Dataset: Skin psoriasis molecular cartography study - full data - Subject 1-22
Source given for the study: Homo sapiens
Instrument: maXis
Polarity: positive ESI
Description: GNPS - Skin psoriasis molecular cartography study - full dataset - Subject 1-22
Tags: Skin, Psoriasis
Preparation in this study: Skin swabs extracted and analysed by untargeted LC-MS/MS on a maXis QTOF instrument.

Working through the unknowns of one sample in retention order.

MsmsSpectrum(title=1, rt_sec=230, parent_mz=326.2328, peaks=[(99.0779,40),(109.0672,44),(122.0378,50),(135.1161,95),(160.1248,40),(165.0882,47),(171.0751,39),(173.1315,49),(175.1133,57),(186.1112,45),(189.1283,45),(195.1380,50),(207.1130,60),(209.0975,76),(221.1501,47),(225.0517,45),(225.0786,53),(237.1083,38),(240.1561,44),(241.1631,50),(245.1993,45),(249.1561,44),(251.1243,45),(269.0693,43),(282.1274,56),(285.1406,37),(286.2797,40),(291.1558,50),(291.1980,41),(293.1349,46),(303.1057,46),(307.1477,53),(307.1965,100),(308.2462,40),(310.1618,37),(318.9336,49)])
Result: Best ion formula, uncertain: C18H32NO4+. Some main peaks are unassigned, so the spectrum may be mixed.

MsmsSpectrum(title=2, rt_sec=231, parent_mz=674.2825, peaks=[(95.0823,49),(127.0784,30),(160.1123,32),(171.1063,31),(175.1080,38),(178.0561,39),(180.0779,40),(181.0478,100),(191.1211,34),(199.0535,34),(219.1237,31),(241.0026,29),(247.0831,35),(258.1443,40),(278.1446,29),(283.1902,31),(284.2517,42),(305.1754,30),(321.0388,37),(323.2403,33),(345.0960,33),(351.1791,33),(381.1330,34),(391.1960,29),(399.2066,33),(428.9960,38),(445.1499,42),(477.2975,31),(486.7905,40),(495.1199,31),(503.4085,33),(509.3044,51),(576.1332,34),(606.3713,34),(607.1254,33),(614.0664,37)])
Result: Best ion formula, uncertain: C34H44NO13+. This scan alone may not settle the call.

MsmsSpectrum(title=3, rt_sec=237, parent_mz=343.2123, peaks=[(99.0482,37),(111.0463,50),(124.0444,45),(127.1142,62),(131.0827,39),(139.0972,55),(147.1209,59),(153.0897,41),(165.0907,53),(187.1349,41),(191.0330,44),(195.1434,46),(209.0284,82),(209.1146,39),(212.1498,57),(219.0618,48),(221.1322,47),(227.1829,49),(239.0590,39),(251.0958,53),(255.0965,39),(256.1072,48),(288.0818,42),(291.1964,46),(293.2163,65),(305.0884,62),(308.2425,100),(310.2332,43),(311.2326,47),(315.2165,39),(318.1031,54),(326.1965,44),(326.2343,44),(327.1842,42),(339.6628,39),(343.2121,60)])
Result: Best ion formula, uncertain: C18H31O6+. This scan alone may not settle the call. Some main peaks are unassigned, so the spectrum may be mixed.

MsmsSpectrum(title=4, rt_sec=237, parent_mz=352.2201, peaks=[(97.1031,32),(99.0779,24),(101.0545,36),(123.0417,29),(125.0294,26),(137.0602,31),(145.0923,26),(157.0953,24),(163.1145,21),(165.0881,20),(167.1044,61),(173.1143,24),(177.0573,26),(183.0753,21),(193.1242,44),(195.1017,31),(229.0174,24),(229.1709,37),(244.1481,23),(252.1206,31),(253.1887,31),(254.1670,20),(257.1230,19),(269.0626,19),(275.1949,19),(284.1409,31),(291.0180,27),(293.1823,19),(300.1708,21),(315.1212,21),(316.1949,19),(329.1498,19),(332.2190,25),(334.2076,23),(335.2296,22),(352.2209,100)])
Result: Best ion formula, uncertain: C16H31N3NaO4+. This spectrum alone may not be enough to confirm it.

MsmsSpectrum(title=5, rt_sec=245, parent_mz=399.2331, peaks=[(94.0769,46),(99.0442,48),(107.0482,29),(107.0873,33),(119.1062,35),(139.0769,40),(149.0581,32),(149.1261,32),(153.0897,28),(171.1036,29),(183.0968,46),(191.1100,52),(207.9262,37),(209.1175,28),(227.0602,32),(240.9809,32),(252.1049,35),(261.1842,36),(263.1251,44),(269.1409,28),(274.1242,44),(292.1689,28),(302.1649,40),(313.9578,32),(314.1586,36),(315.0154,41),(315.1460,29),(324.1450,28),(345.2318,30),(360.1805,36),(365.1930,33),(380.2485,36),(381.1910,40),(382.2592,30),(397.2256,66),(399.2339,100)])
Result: Best ion formula, uncertain: C19H36NaO7+. This ion alone may not settle the call. Some main peaks are unassigned, so the spectrum may be mixed.

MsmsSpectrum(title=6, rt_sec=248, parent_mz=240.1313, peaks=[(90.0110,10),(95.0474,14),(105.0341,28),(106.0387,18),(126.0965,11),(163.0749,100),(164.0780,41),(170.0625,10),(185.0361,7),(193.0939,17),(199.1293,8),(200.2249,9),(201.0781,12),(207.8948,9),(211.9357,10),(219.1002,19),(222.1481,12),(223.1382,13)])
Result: Best ion formula, uncertain: C13H19O4+. What was isolated is the M+1 isotope of that ion.

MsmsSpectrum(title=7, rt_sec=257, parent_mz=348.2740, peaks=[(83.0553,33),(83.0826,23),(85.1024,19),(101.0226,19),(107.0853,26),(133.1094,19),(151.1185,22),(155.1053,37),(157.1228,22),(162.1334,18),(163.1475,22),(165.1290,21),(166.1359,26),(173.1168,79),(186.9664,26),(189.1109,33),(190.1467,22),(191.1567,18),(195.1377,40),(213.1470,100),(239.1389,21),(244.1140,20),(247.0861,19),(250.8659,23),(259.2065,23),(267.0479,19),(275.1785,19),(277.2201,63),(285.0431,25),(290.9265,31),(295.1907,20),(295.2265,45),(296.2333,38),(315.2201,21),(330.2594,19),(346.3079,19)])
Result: Best ion formula, uncertain: C18H38NO5+. Some main peaks are unassigned, so the spectrum may be mixed.

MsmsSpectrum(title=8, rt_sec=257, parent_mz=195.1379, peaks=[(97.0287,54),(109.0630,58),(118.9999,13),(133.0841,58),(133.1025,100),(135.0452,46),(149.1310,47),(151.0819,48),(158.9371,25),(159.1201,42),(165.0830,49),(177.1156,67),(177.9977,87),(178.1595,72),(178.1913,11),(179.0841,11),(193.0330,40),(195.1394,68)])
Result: Best ion formula, uncertain: C12H19O2+. Some main peaks are unassigned, so the spectrum may be mixed.

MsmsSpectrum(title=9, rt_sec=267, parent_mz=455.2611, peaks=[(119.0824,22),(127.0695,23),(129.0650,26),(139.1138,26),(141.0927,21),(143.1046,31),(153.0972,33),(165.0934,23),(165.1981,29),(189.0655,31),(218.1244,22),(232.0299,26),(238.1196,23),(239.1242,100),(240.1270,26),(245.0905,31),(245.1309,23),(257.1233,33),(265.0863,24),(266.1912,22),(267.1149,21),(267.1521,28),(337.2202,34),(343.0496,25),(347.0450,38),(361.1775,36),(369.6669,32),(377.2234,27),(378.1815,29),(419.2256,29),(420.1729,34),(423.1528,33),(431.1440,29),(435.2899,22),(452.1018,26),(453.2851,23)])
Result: Composition C22H40NaO8+; not identified further. This scan alone may not settle the call. Some main peaks are unassigned, so the spectrum may be mixed.

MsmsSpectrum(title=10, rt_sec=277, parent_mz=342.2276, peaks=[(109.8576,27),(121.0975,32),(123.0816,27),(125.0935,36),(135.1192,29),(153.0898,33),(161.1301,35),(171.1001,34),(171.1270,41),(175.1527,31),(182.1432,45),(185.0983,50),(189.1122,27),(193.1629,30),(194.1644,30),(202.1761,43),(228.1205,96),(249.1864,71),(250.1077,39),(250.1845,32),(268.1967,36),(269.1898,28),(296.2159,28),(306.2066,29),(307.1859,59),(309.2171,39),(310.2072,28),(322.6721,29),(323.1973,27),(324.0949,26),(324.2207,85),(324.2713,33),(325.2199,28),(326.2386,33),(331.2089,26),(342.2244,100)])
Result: Best ion formula, uncertain: C18H32NO5+. Some main peaks are unassigned, so the spectrum may be mixed.

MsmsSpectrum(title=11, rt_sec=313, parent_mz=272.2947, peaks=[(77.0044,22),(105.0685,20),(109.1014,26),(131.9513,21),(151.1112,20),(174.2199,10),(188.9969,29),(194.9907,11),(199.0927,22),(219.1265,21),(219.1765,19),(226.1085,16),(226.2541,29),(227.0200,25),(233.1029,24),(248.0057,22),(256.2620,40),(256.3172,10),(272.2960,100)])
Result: Best ion formula, uncertain: C17H38NO+. Some main peaks are unassigned, so the spectrum may be mixed.

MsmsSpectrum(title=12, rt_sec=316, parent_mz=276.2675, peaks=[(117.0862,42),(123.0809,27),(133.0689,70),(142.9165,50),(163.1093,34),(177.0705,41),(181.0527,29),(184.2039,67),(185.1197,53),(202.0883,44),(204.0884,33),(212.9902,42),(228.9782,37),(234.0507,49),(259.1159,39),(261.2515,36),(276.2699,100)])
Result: Best ion formula, uncertain: C19H34N+. This scan alone may not settle the call. Some main peaks are unassigned, so the spectrum may be mixed.

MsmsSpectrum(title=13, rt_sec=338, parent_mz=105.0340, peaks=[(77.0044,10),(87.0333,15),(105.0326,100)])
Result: Best ion formula, uncertain: C7H5O+. This scan alone may not settle the call.

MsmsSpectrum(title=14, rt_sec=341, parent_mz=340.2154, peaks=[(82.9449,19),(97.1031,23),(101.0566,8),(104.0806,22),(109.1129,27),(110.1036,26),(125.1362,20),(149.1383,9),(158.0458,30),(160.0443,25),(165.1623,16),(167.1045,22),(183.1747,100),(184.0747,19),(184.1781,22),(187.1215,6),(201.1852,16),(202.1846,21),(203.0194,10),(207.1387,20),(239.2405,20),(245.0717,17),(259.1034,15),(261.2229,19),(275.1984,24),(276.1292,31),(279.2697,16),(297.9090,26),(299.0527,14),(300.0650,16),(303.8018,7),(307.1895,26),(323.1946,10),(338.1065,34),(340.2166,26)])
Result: Low-mass fragments fit 149.1383 C5H17N4O+, 104.0806 C3H10N3O+. Formula: undetermined. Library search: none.

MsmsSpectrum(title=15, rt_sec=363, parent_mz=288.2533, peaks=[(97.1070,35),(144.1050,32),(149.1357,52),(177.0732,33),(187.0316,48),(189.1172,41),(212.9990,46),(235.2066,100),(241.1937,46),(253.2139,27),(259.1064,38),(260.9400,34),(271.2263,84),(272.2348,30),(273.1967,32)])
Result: Composition C16H34NO3+; not identified further. Some main peaks are unassigned, so the spectrum may be mixed.

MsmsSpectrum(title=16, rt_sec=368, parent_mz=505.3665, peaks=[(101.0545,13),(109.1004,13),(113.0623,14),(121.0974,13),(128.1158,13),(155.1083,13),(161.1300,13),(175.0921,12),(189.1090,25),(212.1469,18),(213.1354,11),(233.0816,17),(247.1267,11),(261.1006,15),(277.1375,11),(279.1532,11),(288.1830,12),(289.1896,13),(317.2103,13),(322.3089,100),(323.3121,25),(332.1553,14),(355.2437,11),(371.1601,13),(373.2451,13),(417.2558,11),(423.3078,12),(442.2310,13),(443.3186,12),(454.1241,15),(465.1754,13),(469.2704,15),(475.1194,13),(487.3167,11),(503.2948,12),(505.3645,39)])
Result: Best ion formula, uncertain: C26H53N2O5S+.
